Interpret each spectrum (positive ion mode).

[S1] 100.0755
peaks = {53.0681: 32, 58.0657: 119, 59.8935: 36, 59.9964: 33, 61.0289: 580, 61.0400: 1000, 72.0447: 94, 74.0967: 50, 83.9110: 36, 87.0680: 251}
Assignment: The ion is C5H10NO+. A better scan would help confirm this. Some main peaks are unassigned, so the spectrum may be mixed. Eluted at 20.3 min. Collision energy 53.

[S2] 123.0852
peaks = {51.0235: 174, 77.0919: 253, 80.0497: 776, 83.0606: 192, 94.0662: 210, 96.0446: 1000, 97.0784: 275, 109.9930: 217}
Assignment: Not annotated. Eluted at 20.3 min. Collision energy 53.

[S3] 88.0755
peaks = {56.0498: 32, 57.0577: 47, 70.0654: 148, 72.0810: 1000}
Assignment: Ion C4H10NO+, likely [M+H]+ of C4H9NO; structure open. Eluted at 20.5 min. Collision energy 53.

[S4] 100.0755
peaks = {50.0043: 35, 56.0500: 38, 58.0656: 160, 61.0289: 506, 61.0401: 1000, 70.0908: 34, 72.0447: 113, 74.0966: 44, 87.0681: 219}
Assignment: The ion is C5H10NO+. Some main peaks are unassigned, so the spectrum may be mixed. Eluted at 20.5 min. Collision energy 53.

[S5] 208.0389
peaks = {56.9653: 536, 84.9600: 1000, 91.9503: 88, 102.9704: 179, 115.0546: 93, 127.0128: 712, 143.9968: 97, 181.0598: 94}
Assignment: Likely inorganic or metal-containing ion. Eluted at 20.6 min. Collision energy 53.

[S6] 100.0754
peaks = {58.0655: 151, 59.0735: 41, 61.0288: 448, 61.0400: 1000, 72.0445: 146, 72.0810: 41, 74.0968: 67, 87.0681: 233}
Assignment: The ion is C5H10NO+. Some main peaks are unassigned, so the spectrum may be mixed. Eluted at 20.7 min. Collision energy 53.

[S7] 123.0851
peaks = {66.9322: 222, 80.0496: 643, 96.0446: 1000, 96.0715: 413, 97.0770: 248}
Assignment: Unassigned. Eluted at 20.7 min. Collision energy 53.

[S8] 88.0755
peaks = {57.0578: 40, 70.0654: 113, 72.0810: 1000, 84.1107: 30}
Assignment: Ion C4H10NO+, likely [M+H]+ of C4H9NO; structure open. Eluted at 20.9 min. Collision energy 53.

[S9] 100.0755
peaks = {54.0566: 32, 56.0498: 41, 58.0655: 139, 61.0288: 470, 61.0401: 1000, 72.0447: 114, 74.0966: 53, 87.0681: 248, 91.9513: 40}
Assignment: The ion is C5H10NO+. Some main peaks are unassigned, so the spectrum may be mixed. Eluted at 20.9 min. Collision energy 53.

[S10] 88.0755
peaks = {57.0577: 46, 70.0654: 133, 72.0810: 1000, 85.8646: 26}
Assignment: Ion C4H10NO+, likely [M+H]+ of C4H9NO; structure open. Eluted at 21.0 min. Collision energy 53.

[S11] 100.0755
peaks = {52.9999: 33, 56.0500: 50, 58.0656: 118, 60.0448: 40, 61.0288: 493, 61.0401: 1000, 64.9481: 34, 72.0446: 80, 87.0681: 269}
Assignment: The ion is C5H10NO+. Some main peaks are unassigned, so the spectrum may be mixed. Eluted at 21.0 min. Collision energy 53.

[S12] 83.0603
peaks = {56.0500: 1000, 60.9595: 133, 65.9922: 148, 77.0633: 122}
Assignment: Ion C4H7N2+, likely [M+H]+ of C4H6N2; structure open. Eluted at 21.1 min. Collision energy 53.
Structure candidates for C4H6N2 [M+H]+, most likely first: Fomepizole, Cc1cn[nH]c1 (41%); 1-Methylimidazole, Cn1ccnc1 (13%); 4-methylimidazole, Cc1cnc[nH]1 (6%); none of these (40%)
Annotated peaks: 56.0500 C3H6N+ (HCN lost)

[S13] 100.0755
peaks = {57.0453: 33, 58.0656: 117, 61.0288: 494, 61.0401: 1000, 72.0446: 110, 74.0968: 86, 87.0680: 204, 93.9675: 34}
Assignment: The ion is C5H10NO+. A better scan would help confirm this. Some main peaks are unassigned, so the spectrum may be mixed. Eluted at 21.1 min. Collision energy 53.

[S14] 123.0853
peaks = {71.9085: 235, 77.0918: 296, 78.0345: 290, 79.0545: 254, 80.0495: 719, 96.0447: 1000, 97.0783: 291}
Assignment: Unknown. Eluted at 21.1 min. Collision energy 53.

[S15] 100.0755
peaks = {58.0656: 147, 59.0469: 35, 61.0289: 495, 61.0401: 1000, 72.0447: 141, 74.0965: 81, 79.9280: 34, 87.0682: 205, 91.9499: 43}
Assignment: The ion is C5H10NO+. A better scan would help confirm this. Some main peaks are unassigned, so the spectrum may be mixed. Eluted at 21.2 min. Collision energy 53.

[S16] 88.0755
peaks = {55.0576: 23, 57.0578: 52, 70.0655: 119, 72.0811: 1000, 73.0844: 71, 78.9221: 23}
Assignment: Ion C4H10NO+, likely [M+H]+ of C4H9NO; structure open. Eluted at 21.3 min. Collision energy 53.

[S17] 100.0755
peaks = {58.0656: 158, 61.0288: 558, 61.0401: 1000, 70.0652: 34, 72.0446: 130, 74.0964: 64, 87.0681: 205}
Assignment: The ion is C5H10NO+. Some main peaks are unassigned, so the spectrum may be mixed. Eluted at 21.5 min. Collision energy 53.

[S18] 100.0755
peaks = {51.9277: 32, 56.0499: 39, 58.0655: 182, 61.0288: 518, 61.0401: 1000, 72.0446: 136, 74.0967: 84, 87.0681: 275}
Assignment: The ion is C5H10NO+. Some main peaks are unassigned, so the spectrum may be mixed. Eluted at 21.8 min. Collision energy 53.

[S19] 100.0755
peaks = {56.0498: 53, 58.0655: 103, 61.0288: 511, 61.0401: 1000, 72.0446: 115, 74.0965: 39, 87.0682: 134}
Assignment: The ion is C5H10NO+. Some main peaks are unassigned, so the spectrum may be mixed. Eluted at 21.9 min. Collision energy 53.

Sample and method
Sample origin: Rattus norvegicus
Acquired on: Thermo Q Exactive Orbitrap
Study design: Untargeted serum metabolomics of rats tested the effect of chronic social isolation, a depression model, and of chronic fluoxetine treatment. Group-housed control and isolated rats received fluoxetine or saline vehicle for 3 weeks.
Sample metadata: time: 3 weeks treatment; treatment: vehicle (saline); material: serum; health: control (group housed); chromatography: HILIC; SeQuant ZIC-HILIC (150 x 2.1mm,5um)
Title: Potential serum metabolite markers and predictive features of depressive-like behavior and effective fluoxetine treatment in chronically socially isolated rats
